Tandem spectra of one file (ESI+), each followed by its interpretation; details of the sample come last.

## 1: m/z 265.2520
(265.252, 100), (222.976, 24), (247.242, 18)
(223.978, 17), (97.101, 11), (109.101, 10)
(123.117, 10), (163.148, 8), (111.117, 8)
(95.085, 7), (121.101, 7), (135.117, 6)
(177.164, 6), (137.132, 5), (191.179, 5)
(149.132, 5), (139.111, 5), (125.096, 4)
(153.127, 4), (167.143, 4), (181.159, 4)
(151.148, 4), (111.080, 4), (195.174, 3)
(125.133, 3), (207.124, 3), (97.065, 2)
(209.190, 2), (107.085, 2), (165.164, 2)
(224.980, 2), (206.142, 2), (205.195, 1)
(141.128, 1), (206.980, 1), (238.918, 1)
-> Assigned ions: 247.242 C18H31+, 163.148 C12H19+, 123.117 C9H15+, 111.117 C8H15+, 109.101 C8H13+, 97.101 C7H13+. The ion is C18H33O+. Likely class: Fatty Acyls. Confidence 1.00. Elutes at 1399 s.

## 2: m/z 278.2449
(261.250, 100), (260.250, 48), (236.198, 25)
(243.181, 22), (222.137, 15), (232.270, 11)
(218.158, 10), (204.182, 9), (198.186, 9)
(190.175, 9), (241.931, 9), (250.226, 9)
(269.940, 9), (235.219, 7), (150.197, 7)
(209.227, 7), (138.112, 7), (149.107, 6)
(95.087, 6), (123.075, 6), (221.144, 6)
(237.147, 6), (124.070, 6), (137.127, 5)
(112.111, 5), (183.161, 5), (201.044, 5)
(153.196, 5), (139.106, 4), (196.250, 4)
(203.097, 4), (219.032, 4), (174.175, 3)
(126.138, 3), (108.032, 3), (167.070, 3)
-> Tentative composition C16H33NNaO+. Another ion of the same compound would help confirm this. Elutes at 1415 s.

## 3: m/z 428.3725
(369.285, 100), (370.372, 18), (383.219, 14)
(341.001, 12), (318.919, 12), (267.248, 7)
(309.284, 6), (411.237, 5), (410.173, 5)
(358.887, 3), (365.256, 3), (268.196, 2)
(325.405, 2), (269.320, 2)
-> Tentative composition C25H50NO4+. Elutes at 1416 s.

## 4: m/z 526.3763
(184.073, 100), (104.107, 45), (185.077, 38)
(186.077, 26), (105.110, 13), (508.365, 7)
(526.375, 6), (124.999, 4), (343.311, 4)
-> The ion is C26H55NO7P+. Likely class: Glycerophospholipids. What was isolated is the M+2 isotope of that ion. Confidence 0.93. Elutes at 1417 s.

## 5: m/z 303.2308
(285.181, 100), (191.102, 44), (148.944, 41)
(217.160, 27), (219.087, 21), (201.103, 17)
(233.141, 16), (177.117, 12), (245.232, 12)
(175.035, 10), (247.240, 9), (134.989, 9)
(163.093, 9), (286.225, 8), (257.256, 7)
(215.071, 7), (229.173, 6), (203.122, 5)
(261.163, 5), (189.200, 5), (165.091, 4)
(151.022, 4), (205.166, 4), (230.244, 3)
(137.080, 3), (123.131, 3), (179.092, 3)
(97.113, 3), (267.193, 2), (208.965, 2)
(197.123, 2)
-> The ion is C20H31O2+. A better scan would help confirm this. Much of the strong signal is not assigned to this ion. Elutes at 1422 s.

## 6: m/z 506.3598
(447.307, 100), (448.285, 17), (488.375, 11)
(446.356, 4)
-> The ion is C26H53NO6P+. A better scan would help confirm this. Elutes at 1423 s.

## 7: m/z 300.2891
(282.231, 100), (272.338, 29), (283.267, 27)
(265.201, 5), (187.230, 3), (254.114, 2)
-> Tentative composition C18H38NO2+. Much of the strong signal is not assigned to this ion. Elutes at 1425 s.

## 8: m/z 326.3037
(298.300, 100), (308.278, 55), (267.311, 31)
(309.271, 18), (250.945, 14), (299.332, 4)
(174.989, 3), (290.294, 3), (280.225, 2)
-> The ion is C20H40NO2+. A better scan would help confirm this. Much of the strong signal is not assigned to this ion. Elutes at 1427 s.

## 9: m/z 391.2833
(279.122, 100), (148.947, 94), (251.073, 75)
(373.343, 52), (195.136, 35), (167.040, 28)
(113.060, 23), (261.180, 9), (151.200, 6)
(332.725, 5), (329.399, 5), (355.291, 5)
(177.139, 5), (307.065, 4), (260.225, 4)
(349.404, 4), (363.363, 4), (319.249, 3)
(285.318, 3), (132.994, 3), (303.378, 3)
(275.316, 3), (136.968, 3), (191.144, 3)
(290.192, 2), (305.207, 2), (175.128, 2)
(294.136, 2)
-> Tentative composition C24H39O4+. Much of the strong signal is not assigned to this ion. Elutes at 1430 s.

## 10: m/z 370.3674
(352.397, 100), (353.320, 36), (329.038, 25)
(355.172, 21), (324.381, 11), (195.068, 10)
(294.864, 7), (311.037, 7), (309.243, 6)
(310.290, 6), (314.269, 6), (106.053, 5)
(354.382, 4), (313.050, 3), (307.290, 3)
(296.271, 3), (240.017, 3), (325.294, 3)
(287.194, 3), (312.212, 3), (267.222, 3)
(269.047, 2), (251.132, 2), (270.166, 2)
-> The ion is C23H48NO2+. A better scan would help confirm this. Much of the strong signal is not assigned to this ion. Elutes at 1433 s.

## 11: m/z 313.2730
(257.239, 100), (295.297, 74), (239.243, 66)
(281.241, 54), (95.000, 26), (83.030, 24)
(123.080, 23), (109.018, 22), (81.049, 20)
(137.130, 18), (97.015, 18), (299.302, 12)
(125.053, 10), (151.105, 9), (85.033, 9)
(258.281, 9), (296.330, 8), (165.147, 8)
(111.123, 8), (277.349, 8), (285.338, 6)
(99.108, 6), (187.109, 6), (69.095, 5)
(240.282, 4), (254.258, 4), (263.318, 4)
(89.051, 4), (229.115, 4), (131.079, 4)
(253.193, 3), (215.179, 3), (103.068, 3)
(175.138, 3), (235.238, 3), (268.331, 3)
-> The ion is C19H37O3+. A better scan would help confirm this. Elutes at 1440 s.

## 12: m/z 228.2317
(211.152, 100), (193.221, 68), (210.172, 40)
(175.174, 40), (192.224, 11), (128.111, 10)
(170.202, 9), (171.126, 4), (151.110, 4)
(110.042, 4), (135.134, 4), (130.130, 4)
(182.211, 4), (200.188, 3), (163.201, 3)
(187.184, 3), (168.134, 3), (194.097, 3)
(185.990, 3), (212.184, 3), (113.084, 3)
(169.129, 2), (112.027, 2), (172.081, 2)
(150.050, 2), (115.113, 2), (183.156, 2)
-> Tentative composition C14H30NO+. Much of the strong signal is not assigned to this ion. Elutes at 1444 s.

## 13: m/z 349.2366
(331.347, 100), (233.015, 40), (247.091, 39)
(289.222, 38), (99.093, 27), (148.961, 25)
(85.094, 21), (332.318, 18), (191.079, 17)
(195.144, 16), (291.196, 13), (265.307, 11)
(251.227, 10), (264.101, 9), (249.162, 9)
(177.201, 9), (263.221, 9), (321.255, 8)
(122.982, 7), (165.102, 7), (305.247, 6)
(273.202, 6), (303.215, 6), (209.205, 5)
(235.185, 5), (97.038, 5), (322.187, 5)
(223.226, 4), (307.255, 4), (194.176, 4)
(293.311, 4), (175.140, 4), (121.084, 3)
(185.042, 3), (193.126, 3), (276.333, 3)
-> Peaks explained: 305.247 C20H33O2+, 249.162 C19H21+. Tentative composition C21H33O4+. Much of the strong signal is not assigned to this ion. Elutes at 1450 s.

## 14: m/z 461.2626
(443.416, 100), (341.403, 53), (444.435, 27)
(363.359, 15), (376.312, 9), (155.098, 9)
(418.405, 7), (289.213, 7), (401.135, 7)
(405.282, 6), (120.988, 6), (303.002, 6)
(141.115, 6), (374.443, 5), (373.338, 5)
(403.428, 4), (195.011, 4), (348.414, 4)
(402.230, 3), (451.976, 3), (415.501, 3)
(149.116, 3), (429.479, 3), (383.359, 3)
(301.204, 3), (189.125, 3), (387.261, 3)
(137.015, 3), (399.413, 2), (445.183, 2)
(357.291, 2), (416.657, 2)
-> The ion is C21H43NaO7P+. A better scan would help confirm this. Elutes at 1452 s.

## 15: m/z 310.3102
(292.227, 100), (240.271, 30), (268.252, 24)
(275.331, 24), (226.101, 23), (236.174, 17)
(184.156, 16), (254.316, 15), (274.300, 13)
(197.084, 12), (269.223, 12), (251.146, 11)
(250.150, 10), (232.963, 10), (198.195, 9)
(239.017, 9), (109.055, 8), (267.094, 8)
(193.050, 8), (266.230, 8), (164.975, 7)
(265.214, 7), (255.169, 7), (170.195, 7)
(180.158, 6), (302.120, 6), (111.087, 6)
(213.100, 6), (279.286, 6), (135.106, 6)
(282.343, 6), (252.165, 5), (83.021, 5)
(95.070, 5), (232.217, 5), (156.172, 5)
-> Tentative composition C20H40NO+. A better scan would help confirm this. Elutes at 1454 s.

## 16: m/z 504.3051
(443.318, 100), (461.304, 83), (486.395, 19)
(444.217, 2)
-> Tentative composition C23H48NNaO7P+. A better scan would help confirm this. Elutes at 1457 s.

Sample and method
Organism: Homo sapiens
MS platform: LTQ Orbitrap Velos
Preparation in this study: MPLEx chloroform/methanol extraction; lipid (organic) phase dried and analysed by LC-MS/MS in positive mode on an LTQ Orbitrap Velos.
This injection: method: lipidomics, positive mode; treatment: icMERS-CoV infection; time: 0 hours; material: Calu-3 2B4 cells
Data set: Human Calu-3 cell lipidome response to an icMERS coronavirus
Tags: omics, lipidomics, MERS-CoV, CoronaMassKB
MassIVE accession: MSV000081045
